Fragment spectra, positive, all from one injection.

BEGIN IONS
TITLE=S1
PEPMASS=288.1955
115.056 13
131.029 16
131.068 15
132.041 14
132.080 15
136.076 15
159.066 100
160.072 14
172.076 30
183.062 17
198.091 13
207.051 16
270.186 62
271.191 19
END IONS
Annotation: Ion formula probably C18H26NO2+. Much of the strong signal is not assigned to this ion. Elutes at 4.8 min.

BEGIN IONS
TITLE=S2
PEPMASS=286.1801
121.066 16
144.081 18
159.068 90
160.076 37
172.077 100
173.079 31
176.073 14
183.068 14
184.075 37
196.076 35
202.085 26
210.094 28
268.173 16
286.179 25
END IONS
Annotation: Tentative formulas, best first: C18H24NO2+ (score 0.91, explains 57%). Top candidate: [M+H]+ of C18H23NO2. If C18H24NO2+: assigned ions: 202.085 C12H12NO2+, 184.075 C12H10NO+, 172.077 C11H10NO+, 160.076 C10H10NO+, 144.081 C10H10N+. Elutes at 5.0 min.

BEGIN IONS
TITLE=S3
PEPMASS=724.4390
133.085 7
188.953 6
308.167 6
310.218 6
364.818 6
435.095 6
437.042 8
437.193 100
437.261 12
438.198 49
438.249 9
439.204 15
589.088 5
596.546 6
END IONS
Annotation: Tentative formulas, best first: C35H67NO12P+ (score 0.18, explains 70%). Elutes at 6.1 min.

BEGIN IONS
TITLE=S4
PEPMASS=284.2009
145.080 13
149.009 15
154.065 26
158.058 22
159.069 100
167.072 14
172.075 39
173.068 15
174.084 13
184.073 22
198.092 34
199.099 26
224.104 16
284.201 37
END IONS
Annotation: C19H26NO+; most likely C19H25NO as [M+H]+. No structure assigned. Elutes at 6.3 min.

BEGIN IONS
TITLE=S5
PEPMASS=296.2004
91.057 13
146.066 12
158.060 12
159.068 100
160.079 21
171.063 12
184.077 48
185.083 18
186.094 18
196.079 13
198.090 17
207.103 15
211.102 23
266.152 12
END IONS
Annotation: Tentative formulas, best first: C20H26NO+ (score 0.84, explains 55%). Top candidate: [M+H]+ of C20H25NO. If C20H26NO+: assigned ions: 266.152 C18H20NO+, 198.090 C13H12NO+, 184.077 C12H10NO+, 158.060 C10H8NO+. Elutes at 6.4 min.

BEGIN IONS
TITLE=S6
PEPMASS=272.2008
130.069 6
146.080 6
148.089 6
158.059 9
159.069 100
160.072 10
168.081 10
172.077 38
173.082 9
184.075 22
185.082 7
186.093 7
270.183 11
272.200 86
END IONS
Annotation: [M+H]+ of C18H25NO; a weak lead is 2-Nonylquinolin-4(1h)-One, CCCCCCCCCc1cc(=O)c2ccccc2[nH]1 or something close to it. This scan alone may not settle the call. (p = 0.54). Elutes at 6.5 min.
Peak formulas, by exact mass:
  272.200 = C18H26NO+ (precursor)
  172.077 = C11H10NO+ (loss of C7H16)
  158.059 = C10H8NO+ (loss of C8H18)
Ranked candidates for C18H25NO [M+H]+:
  2-Nonylquinolin-4(1h)-One, CCCCCCCCCc1cc(=O)c2ccccc2[nH]1 0.37
  not listed 0.63

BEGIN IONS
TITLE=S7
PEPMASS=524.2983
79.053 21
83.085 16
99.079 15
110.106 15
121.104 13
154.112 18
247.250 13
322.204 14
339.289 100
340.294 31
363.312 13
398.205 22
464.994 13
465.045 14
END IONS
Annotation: A weak lead: LPS 18:1, C24H46NO9P, [M+H]+. Elutes at 6.6 min.

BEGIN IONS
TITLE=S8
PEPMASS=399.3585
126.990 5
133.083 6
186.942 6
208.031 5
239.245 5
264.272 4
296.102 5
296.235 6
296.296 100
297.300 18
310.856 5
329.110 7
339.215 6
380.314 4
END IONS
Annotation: C23H47N2O3+; most likely C23H46N2O3 as [M+H]+. No structure assigned. Class: Carboxylic acids and derivatives. (p = 0.89). Elutes at 6.7 min.
Peak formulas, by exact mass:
  296.296 = C19H38NO+ (loss of C4H9NO2)
Ranked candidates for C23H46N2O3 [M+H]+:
  pendecamaine, CCCCCCCCCCCCCCCC(=O)NCCC[N+](C)(C)CC(=O)[O-] 0.47
  not listed 0.53

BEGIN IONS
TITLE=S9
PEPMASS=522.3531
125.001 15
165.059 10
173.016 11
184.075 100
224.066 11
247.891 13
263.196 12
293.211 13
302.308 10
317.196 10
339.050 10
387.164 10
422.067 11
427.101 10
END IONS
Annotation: Ion formula probably C26H53NO7P+. Class: Glycerophospholipids. (p = 0.88). Elutes at 6.8 min.
Peak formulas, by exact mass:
  302.308 = C18H40NO2+
  125.001 = C2H6O4P+

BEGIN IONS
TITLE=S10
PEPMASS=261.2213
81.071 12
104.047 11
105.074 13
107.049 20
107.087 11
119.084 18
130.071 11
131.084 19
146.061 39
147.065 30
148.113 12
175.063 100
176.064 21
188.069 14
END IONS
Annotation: Fragments with one fitting formula: 107.087 C8H11+. Elutes at 6.9 min.

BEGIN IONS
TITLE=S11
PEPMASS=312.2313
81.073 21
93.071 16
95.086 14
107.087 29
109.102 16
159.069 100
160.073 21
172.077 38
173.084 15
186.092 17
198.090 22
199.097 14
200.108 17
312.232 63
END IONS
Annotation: C21H30NO+; most likely C21H29NO as [M+H]+. No structure assigned. Class: Quinolines and derivatives. (p = 0.75). Elutes at 6.9 min.
Peak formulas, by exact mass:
  312.232 = C21H30NO+ (precursor)
  200.108 = C13H14NO+ (loss of C8H16)
  198.090 = C13H12NO+ (loss of C8H18)
  186.092 = C12H12NO+ (loss of C9H18)
  172.077 = C11H10NO+ (loss of C10H20)
  109.102 = C8H13+
  107.087 = C8H11+
  95.086 = C7H11+
  93.071 = C7H9+

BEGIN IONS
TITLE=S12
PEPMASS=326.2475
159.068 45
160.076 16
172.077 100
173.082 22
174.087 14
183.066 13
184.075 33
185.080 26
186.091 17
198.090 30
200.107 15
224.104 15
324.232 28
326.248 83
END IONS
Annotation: Tentative formulas, best first: C22H32NO+ (score 0.68, explains 55%). Top candidate: [M+H]+ of C22H31NO. If C22H32NO+: assigned ions: 200.107 C13H14NO+, 198.090 C13H12NO+, 186.091 C12H12NO+, 184.075 C12H10NO+, 172.077 C11H10NO+, 160.076 C10H10NO+. Elutes at 7.2 min.

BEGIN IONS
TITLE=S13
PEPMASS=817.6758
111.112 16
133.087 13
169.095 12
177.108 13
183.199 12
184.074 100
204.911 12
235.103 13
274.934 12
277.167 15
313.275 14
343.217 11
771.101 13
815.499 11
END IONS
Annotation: Ion formula probably C46H94N2O7P+. This scan alone may not settle the call. (p = 0.71). Elutes at 7.3 min.
Peak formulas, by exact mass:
  184.074 = C5H15NO4P+

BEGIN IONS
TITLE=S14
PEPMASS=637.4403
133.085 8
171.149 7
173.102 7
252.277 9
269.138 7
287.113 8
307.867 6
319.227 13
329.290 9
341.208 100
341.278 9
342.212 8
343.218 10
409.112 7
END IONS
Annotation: Fragments with one fitting formula: 173.102 C6H13N4O2+. Elutes at 7.4 min.

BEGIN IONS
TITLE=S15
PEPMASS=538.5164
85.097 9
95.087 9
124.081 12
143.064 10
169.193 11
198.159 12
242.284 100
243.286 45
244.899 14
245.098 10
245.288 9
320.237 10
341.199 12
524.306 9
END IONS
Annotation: Ion formula probably C34H68NO3+. This scan alone may not settle the call. Much of the strong signal is not assigned to this ion. Elutes at 7.4 min.

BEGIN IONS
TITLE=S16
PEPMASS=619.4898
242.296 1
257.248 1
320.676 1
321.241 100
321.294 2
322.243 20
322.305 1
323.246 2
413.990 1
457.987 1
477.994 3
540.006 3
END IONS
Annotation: Ion formula probably C36H68NaO6+. (p = 0.82). Elutes at 7.8 min.

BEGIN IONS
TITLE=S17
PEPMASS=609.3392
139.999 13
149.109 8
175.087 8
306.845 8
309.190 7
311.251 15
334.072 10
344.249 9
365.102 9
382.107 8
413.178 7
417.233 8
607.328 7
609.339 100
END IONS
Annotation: Ion formula probably C34H50NaO8+. Another ion of the same compound would help confirm this. Elutes at 7.9 min.

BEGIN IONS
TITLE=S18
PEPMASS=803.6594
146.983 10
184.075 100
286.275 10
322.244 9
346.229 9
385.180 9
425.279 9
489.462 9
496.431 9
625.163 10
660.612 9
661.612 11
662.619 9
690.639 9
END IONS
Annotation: A weak lead: SM 40:1;O3, C45H91N2O7P, [M+H]+. This scan alone may not settle the call. (p = 0.67). Elutes at 7.9 min.
Peak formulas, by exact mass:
  690.639 = C44H84NO4+ (loss of CH8NO3P)
  662.619 = C39H85NO4P+ (loss of C6H7NO3)
  489.462 = C28H61N2O4+
  286.275 = C17H36NO2+
  146.983 = C4H4O4P+

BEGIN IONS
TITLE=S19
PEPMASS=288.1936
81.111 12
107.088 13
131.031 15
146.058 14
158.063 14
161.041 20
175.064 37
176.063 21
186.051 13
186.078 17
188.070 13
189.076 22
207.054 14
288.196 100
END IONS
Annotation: Ion formula C18H26NO2+; adduct and structure open. This scan alone may not settle the call. Much of the strong signal is not assigned to this ion. Elutes at 8.0 min.

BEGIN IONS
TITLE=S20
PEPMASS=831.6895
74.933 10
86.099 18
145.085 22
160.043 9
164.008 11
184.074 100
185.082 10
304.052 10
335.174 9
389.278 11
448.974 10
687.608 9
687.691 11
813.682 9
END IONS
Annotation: Ion formula probably C47H96N2O7P+. Elutes at 8.0 min.
Peak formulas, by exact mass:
  813.682 = C47H94N2O6P+ (loss of H2O)
  687.608 = C41H84O5P+ (loss of C6H12N2O2)
  185.082 = C9H13O4+
  184.074 = C5H15NO4P+
  145.085 = C7H13O3+

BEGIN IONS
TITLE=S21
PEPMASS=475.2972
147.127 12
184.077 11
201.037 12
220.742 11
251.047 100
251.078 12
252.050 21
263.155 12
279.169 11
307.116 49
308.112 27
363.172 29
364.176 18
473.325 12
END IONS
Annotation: Ion formula probably C28H44O4P+. This scan alone may not settle the call. Much of the strong signal is not assigned to this ion. Elutes at 8.2 min.

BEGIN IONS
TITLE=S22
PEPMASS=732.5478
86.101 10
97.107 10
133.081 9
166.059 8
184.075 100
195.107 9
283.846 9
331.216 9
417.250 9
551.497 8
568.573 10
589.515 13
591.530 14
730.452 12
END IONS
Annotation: Ion formula probably C40H79NO8P+. This scan alone may not settle the call. (p = 0.82). Elutes at 8.3 min.
Peak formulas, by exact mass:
  184.075 = C12H10NO+

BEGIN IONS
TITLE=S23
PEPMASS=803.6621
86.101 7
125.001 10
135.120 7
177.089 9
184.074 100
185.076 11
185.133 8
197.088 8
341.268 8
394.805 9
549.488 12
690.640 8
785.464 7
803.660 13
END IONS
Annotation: Ion formula probably C45H92N2O7P+. (p = 0.75). Elutes at 8.7 min.
Peak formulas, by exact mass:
  803.660 = C45H92N2O7P+ (precursor)
  690.640 = C44H84NO4+ (loss of CH8NO3P)
  341.268 = C20H37O4+
  185.133 = C14H17+
  184.074 = C5H15NO4P+
  125.001 = C2H6O4P+

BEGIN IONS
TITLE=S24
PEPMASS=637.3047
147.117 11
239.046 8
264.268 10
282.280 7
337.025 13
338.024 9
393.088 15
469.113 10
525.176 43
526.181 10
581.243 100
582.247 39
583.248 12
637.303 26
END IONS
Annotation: Ion formula probably C33H51O8P2+. (p = 0.58). Elutes at 8.7 min.
Peak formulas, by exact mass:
  637.303 = C33H51O8P2+ (precursor)
  581.243 = C29H43O8P2+ (loss of C4H8)
  525.176 = C25H35O8P2+ (loss of C8H16)
  393.088 = C15H23O8P2+
  147.117 = C11H15+
Ranked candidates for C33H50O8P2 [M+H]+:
  CC(C)(C)c1ccc(OP2(=O)OCC3(CO2)COP(=O)(Oc2ccc(C(C)(C)C)cc2C(C)(C)C)OC3)c(C(C)(C)C)c1 0.47
  not listed 0.53

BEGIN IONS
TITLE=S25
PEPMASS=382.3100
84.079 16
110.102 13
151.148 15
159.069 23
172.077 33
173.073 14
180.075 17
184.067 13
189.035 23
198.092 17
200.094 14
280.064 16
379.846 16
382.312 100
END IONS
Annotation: Ion formula C26H40NO+; adduct and structure open. This scan alone may not settle the call. Elutes at 8.8 min.

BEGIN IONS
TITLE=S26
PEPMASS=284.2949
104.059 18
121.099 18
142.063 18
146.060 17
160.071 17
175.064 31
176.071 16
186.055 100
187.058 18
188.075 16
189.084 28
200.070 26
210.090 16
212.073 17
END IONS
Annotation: Ion formula probably C18H38NO+. Much of the strong signal is not assigned to this ion. Elutes at 9.3 min.

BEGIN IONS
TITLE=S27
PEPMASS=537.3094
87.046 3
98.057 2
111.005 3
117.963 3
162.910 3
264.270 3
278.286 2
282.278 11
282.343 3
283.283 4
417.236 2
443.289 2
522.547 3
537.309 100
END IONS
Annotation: Ion formula probably C31H47NaO4P+. Another ion of the same compound would help confirm this. Elutes at 9.5 min.

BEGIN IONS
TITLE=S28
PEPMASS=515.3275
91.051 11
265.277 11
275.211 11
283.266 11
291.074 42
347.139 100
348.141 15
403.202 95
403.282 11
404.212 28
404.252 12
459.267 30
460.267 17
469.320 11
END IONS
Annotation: Ion formula probably C31H48O4P+. This scan alone may not settle the call. (p = 0.72). Elutes at 9.5 min.
Peak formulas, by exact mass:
  459.267 = C27H40O4P+ (loss of C4H8)
  403.202 = C23H32O4P+ (loss of C8H16)
  347.139 = C19H24O4P+ (loss of C12H24)

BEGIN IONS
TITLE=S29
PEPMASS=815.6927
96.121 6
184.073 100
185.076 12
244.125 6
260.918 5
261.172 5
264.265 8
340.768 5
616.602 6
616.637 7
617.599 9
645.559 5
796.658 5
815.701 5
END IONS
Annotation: A weak lead: SM 42:1;O2, C47H95N2O6P, [M+H]+. This scan alone may not settle the call. (p = 0.68). Elutes at 9.8 min.
Peak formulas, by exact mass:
  815.701 = C47H96N2O6P+ (precursor)
  645.559 = C38H78O5P+ (loss of C9H18N2O)
  616.637 = C42H82NO+ (loss of C5H14NO5P)
  616.602 = C41H78NO2+ (loss of C6H18NO4P)
  184.073 = C5H15NO4P+

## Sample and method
Source given for the study: Homo sapiens
Mass spectrometer: maXis
Preparation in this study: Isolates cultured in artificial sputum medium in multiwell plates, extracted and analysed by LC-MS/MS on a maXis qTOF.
Material: culture
Medium: artificial sputum medium
Title: CF Strains ASM Media
